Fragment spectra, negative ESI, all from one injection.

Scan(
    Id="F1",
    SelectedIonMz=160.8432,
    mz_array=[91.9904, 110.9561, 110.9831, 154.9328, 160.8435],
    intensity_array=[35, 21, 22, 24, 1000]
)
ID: Reads as inorganic or metal-containing ion. RT = 27.1 min CE 53.

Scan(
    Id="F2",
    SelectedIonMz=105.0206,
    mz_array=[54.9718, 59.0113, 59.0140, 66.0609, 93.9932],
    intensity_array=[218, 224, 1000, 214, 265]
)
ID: Neutral losses: CH2O2 to 59.0140. By mass alone: 59.0140 C2H3O2-. RT = 25.9 min CE 53.

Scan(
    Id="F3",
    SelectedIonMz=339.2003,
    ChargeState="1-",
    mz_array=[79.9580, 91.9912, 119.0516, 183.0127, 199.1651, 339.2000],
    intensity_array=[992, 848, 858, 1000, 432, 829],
    label=["", "", "", "C8H7O3S-", "", "C19H31O3S- (precursor)"]
)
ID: Best ion formula, uncertain: C19H31O3S-. RT = 30.4 min CE 53.

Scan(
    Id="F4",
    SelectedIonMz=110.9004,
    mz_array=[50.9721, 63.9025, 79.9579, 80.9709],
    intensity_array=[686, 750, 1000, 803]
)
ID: Reads as inorganic or metal-containing ion. RT = 32.6 min CE 53.

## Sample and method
Instrument: Thermo Q Exactive Orbitrap
Preparation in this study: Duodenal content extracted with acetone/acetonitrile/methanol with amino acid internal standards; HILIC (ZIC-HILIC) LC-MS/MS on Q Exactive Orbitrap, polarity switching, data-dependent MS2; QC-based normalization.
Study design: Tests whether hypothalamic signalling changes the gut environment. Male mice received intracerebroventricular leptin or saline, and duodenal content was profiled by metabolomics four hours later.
Run details: run type: pooled QC; treatment group: Quality Control; chromatography: HILIC; Merck SeQuant ZIC-HILIC (150 x 2.1 mm, 5 µm); material: Duodenum
Title: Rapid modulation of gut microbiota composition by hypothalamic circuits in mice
